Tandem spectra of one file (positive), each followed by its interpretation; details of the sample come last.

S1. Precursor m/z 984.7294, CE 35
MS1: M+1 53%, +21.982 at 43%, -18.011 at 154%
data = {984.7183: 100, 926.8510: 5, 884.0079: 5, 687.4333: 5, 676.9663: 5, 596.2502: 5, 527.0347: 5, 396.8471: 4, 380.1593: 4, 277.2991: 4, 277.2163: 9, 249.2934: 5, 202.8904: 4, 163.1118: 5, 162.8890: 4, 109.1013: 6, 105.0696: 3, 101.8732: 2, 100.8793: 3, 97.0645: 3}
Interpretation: By mass alone: 163.1118 C11H15O+, 109.1013 C8H13+, 105.0696 C8H9+. Formula: undetermined. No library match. RT 4.2 min.

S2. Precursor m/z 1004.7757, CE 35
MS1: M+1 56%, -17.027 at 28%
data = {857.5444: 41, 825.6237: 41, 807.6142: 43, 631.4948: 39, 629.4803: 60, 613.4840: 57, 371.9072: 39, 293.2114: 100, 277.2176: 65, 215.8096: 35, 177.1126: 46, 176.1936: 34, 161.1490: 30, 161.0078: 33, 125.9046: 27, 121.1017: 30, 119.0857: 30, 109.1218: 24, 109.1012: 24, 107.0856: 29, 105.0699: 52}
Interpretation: By mass alone: 119.0857 C9H11+, 109.1012 C8H13+, 107.0856 C8H11+, 105.0699 C8H9+. Formula: undetermined. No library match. RT 4.3 min.

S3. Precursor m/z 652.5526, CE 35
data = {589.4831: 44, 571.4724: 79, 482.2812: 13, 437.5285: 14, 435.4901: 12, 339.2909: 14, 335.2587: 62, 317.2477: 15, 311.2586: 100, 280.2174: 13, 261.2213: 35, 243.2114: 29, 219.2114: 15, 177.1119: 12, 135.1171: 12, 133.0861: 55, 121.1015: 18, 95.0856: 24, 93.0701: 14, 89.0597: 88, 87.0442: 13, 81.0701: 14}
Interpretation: Best ion formula, uncertain: C39H74NO6+. The spectrum may be mixed. RT 4.5 min.
Peak formulas, by exact mass: m/z 81.0701 C6H9+; m/z 87.0442 C4H7O2+; m/z 93.0701 C7H9+; m/z 95.0856 C7H11+; m/z 219.2114 C16H27+; m/z 243.2114 C18H27+; m/z 261.2213 C18H29O+; m/z 280.2174 C21H28+•; m/z 311.2586 C19H35O3+; m/z 317.2477 C21H33O2+; m/z 335.2587 C21H35O3+; m/z 339.2909 C21H39O3+; m/z 571.4724 C37H63O4+ (loss of C2H11NO2); m/z 589.4831 C37H65O5+ (loss of C2H9NO)

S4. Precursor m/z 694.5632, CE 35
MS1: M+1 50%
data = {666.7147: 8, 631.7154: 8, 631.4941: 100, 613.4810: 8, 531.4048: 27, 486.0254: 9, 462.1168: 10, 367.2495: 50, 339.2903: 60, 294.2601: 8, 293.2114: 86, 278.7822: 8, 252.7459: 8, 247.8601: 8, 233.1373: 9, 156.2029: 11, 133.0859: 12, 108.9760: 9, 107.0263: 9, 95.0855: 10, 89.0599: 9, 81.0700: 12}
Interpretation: Ranked ion formulas (unconfirmed): C41H76NO7+ (59% of fragment height). The first would be C41H75NO7 as [M+H]+. Under C41H76NO7+: fragments: 631.4941 C39H67O6+, 613.4810 C39H65O5+, 367.2495 C21H35O5+, 339.2903 C21H39O3+, 293.2114 C18H29O3+, 233.1373 C11H21O5+, 108.9760 CHO6+, 95.0855 C7H11+, 81.0700 C6H9+. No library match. RT 4.5 min.

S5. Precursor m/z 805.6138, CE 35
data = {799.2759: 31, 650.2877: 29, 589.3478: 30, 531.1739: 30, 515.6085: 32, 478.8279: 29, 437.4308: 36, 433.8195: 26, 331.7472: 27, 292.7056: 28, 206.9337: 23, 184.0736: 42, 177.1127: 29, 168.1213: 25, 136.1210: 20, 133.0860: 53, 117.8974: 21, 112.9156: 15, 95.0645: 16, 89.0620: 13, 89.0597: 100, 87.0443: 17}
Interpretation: By mass alone: 89.0597 C4H9O2+, 87.0443 C4H7O2+. Often a marker: 89.0597 (polyethylene glycol unit); isomers are possible. Formula: undetermined. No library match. RT 4.5 min.

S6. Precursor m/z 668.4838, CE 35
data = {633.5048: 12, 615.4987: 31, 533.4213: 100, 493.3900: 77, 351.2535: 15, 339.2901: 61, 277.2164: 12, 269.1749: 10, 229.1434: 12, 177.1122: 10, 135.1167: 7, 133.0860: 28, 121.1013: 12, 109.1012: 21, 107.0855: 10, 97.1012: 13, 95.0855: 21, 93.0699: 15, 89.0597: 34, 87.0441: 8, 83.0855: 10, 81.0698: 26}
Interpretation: By mass alone: 109.1012 C8H13+, 107.0855 C8H11+, 97.1012 C7H13+, 95.0855 C7H11+, 93.0699 C7H9+, 89.0597 C4H9O2+, 87.0441 C4H7O2+, 83.0855 C6H11+, 81.0698 C6H9+. Often a marker: 89.0597 (polyethylene glycol unit); isomers are possible. Ranked ion formulas (unconfirmed): C34H67N3NaO8+ (90% of fragment height). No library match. The spectrum may be mixed. RT 4.5 min.

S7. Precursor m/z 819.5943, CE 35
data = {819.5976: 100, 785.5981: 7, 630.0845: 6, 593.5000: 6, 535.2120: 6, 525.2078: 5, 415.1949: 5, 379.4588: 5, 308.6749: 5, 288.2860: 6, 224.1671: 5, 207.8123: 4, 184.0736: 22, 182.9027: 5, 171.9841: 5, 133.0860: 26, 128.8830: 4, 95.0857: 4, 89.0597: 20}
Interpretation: By mass alone: 95.0857 C7H11+, 89.0597 C4H9O2+. Often a marker: 89.0597 (polyethylene glycol unit); isomers are possible. Formula: undetermined. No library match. The spectrum may be mixed. RT 4.7 min.

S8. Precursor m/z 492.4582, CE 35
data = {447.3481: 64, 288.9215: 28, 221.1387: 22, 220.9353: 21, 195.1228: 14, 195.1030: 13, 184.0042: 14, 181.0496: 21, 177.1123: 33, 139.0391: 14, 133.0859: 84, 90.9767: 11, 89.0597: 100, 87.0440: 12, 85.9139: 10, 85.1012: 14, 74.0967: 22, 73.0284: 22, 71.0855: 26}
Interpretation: By mass alone: 139.0391 C7H7O3+, 89.0597 C4H9O2+, 87.0440 C4H7O2+, 85.1012 C6H13+, 74.0967 C4H12N+, 73.0284 C3H5O2+, 71.0855 C5H11+. Often a marker: 89.0597 (polyethylene glycol unit); isomers are possible. Formula: undetermined. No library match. RT 4.7 min.

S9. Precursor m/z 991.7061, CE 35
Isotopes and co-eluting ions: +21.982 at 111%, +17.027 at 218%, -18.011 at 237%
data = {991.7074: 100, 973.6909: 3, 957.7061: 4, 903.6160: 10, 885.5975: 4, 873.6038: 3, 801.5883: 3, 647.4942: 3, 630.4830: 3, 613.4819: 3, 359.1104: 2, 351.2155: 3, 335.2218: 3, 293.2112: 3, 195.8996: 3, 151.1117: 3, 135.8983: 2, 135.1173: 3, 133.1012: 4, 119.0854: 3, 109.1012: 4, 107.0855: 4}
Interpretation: By mass alone: 151.1117 C10H15O+, 119.0854 C9H11+, 109.1012 C8H13+, 107.0855 C8H11+. Formula: undetermined. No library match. RT 4.8 min.

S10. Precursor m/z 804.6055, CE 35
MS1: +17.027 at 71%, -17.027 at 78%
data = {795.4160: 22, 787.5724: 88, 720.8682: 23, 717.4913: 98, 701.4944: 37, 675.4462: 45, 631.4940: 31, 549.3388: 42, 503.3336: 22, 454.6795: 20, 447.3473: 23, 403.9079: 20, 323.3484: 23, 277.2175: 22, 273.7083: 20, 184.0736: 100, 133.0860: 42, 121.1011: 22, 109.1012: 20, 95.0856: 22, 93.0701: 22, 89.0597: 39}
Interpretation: A weak lead: PC 36:2;O, C44H84NO9P, [M+H]+. What was isolated is the M+2 isotope of that ion. RT 4.8 min.

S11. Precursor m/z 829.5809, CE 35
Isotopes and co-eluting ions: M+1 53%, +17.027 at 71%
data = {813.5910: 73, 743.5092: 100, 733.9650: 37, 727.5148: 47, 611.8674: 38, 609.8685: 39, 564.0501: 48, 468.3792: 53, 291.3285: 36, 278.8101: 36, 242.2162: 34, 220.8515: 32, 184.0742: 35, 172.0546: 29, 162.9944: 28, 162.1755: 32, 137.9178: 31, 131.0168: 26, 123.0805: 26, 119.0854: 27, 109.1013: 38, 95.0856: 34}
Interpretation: By mass alone: 123.0805 C8H11O+, 119.0854 C9H11+, 109.1013 C8H13+, 95.0856 C7H11+. Formula: undetermined. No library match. RT 4.9 min.

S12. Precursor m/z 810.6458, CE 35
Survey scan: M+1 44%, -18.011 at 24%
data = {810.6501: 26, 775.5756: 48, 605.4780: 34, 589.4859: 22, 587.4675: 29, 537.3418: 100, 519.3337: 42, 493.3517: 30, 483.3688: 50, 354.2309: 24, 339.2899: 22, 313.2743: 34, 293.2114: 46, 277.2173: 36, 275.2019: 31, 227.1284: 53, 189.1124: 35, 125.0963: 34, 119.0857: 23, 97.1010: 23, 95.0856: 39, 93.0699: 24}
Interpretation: By mass alone: 125.0963 C8H13O+, 119.0857 C9H11+, 97.1010 C7H13+, 95.0856 C7H11+, 93.0699 C7H9+. Formula: undetermined. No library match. RT 5.1 min.

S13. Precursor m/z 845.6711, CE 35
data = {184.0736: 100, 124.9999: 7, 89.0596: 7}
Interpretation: Best ion formula, uncertain: C47H94N2O8P+. RT 5.2 min.
Peak formulas, by exact mass: m/z 124.9999 C2H6O4P+; m/z 184.0736 C5H15NO4P+

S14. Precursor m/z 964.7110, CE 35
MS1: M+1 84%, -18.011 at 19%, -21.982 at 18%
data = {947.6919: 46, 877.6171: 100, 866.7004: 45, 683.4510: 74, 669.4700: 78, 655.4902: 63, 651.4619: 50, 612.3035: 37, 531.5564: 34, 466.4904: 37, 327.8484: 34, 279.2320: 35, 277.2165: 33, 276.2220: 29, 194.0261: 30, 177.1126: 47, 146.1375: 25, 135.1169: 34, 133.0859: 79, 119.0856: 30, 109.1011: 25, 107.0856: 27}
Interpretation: By mass alone: 119.0856 C9H11+, 109.1011 C8H13+, 107.0856 C8H11+. Formula: undetermined. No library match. RT 5.3 min.

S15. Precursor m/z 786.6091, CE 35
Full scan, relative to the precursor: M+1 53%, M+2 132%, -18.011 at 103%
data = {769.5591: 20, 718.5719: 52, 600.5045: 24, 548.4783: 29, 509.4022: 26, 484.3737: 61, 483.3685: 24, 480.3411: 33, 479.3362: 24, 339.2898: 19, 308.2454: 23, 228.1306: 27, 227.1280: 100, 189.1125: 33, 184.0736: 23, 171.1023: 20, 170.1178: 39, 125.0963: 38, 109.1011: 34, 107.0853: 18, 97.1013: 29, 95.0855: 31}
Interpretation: By mass alone: 171.1023 C9H15O3+, 170.1178 C9H16NO2+, 125.0963 C8H13O+, 109.1011 C8H13+, 107.0853 C8H11+, 97.1013 C7H13+, 95.0855 C7H11+. Formula: undetermined. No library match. RT 5.3 min.

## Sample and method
Organism or sample type: Homo sapiens
MS platform: Obitrap ID-X Tribrid
Material: tibial bone
Method: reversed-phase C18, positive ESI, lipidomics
Time: 2-10 days (fresh, pre-placement)
Clinical group: deceased body donor
Decomposition stage: Fresh
Title: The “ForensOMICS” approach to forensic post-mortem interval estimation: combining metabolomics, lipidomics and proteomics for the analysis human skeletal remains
